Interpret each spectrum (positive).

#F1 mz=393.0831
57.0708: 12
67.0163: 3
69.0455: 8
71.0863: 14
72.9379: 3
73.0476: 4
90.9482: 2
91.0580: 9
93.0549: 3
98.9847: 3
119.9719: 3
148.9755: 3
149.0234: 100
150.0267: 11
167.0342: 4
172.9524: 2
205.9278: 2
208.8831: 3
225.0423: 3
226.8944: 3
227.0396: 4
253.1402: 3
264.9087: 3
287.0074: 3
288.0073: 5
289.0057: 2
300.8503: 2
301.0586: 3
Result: Low-mass fragments fit 71.0863 C5H11+, 69.0455 C3H5N2+. Elutes at 180 s.

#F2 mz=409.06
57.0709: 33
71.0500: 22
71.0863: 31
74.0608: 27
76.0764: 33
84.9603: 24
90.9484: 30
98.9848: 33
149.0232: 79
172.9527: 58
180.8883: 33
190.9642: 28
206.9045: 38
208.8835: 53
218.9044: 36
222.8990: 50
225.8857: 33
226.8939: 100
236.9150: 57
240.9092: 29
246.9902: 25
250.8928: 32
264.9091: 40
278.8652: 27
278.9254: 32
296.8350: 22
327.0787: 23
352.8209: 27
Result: Reads as inorganic or metal-containing ion. Confidence 0.80. Elutes at 180 s.

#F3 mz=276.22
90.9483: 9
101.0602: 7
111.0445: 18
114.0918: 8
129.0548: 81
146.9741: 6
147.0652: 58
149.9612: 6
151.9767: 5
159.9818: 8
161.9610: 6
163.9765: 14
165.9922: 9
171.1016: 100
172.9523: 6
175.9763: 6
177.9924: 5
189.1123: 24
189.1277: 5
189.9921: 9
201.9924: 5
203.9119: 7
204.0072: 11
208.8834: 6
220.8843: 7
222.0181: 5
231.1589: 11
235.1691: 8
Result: No annotation. Elutes at 180 s.

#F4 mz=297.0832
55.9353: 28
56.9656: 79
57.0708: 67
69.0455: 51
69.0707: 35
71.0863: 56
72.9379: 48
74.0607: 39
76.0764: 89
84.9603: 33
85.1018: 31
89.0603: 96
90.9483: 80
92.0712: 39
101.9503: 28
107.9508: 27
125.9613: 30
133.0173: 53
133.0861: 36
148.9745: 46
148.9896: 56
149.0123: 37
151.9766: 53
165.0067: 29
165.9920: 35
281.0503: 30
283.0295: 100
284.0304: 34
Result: Low-mass fragments fit 133.0861 C6H13O3+, 92.0712 C3H10NO2+, 89.0603 C4H9O2+, 85.1018 C6H13+, 76.0764 C3H10NO+, 74.0607 C3H8NO+, 71.0863 C5H11+, 69.0707 C5H9+, 69.0455 C3H5N2+. Possible markers: 133.0861 (polyethylene glycol unit), 89.0603 (polyethylene glycol unit). Elutes at 180 s.

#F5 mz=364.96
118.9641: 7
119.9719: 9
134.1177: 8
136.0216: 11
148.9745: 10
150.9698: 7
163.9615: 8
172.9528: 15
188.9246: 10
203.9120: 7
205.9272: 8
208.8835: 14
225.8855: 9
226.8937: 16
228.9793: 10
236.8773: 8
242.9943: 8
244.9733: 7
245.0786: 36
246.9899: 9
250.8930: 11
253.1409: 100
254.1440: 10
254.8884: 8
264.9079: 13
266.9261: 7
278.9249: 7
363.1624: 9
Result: Reads as inorganic or metal-containing ion. Confidence 0.80. Elutes at 181 s.

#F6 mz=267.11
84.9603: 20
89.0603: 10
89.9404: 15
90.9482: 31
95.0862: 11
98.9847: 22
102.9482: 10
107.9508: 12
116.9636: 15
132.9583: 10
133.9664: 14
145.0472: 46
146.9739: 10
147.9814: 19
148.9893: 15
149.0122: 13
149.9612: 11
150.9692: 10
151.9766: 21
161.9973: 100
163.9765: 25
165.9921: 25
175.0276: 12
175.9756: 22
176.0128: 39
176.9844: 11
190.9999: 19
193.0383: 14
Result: Low-mass fragments fit 95.0862 C7H11+, 89.0603 C4H9O2+. Elutes at 181 s.

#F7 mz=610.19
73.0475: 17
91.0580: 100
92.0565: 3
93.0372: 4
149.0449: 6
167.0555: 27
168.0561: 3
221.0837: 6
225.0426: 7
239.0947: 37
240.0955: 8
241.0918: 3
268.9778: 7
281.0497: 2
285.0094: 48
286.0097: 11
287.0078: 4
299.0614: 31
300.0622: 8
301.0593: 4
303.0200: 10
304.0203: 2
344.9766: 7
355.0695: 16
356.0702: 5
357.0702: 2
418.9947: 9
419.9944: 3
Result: Reads as siloxane background ion. Confidence 0.95. Elutes at 181 s.

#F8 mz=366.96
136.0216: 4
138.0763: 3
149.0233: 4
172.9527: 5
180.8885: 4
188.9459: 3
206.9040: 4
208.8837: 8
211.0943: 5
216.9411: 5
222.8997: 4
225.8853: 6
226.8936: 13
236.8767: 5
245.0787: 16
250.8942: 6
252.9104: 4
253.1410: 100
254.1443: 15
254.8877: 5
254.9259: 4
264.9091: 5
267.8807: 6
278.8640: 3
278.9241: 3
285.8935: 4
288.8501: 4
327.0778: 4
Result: Reads as inorganic or metal-containing ion. Confidence 0.80. Elutes at 182 s.

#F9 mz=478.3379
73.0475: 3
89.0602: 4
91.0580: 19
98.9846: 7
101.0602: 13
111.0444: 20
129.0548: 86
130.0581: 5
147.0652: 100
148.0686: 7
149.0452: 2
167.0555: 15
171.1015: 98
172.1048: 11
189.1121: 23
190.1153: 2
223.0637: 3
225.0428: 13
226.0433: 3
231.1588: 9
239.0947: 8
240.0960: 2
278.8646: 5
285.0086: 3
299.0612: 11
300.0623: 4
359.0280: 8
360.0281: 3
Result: Low-mass fragments fit 129.0548 C6H9O3+, 111.0444 C6H7O2+, 101.0602 C5H9O2+. Elutes at 183 s.

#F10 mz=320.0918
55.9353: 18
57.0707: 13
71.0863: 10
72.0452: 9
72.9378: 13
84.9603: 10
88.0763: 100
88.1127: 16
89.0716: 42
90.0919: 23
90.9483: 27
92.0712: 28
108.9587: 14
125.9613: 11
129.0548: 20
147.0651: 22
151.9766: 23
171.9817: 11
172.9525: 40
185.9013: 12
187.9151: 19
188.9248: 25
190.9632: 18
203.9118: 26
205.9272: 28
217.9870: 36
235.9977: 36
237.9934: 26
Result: Reads as iron adduct ion (FeC13H23NO3Na+). Confidence 0.66. Elutes at 184 s.

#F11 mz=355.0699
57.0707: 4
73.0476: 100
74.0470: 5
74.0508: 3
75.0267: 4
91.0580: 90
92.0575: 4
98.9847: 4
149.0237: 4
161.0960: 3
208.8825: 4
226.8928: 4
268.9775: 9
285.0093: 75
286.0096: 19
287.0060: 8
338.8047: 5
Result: Reads as siloxane background ion. Confidence 0.95. Elutes at 184 s.

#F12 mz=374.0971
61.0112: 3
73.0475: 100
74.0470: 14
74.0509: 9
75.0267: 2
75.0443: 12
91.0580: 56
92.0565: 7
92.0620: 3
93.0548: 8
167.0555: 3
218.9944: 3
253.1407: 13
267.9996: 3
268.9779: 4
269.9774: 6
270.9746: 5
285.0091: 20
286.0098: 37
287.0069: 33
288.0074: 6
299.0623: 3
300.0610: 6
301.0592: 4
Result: Reads as metal adduct ion. Confidence 0.53. Elutes at 186 s.

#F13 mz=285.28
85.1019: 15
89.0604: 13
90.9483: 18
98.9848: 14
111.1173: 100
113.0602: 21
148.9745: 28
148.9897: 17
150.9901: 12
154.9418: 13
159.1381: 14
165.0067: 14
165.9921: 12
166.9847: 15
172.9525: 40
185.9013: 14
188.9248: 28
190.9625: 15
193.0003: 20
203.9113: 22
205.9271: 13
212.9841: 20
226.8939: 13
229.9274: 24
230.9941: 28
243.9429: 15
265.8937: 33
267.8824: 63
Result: Low-mass fragments fit 111.1173 C8H15+, 89.0604 C4H9O2+, 85.1019 C6H13+. Elutes at 186 s.

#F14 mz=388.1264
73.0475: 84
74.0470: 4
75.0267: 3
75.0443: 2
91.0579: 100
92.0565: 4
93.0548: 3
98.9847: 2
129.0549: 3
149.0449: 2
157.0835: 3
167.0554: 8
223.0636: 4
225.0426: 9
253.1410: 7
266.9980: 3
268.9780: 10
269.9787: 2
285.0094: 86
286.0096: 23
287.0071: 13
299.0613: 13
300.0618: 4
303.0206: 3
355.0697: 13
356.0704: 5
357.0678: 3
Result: Reads as siloxane background ion. Confidence 0.95. Elutes at 187 s.

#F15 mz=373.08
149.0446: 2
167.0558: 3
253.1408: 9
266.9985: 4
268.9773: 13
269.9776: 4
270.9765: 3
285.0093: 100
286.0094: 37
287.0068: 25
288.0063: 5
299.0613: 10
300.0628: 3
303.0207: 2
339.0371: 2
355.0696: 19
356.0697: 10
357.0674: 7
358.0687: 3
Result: Reads as siloxane background ion. Confidence 0.95. Elutes at 188 s.

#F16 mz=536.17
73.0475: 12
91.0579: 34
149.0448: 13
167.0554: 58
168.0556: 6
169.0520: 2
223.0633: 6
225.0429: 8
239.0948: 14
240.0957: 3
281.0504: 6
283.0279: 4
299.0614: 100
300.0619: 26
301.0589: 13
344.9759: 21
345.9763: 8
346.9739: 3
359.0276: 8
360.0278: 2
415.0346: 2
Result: Reads as siloxane background ion. Confidence 0.95. Elutes at 188 s.

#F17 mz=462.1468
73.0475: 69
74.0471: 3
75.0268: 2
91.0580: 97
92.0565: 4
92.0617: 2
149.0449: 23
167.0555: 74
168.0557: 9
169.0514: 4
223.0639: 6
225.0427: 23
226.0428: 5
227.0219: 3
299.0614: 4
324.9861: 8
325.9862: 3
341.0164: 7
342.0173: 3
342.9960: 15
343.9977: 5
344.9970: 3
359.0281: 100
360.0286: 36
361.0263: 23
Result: Reads as siloxane background ion. Confidence 0.95. Elutes at 189 s.

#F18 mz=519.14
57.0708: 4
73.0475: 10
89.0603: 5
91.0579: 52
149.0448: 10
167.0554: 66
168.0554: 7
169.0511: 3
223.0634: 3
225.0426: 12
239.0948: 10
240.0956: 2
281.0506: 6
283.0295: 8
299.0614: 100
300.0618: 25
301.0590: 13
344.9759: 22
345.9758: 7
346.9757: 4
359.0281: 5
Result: Reads as siloxane background ion. Confidence 0.95. Elutes at 190 s.

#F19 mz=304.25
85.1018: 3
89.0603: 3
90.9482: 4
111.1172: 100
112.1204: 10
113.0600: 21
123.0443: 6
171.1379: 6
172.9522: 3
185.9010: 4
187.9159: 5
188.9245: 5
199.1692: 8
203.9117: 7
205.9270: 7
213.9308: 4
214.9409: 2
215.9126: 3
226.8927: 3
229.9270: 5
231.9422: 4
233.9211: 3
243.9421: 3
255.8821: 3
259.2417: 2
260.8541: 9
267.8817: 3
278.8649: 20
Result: Low-mass fragments fit 111.1172 C8H15+. Elutes at 190 s.

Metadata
Organism or sample type: Theonella swinhoei
Acquired on: Q Exactive
Preparation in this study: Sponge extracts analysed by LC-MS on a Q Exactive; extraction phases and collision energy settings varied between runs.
Project: Theonella swinhoei (white chemotype)
Accession: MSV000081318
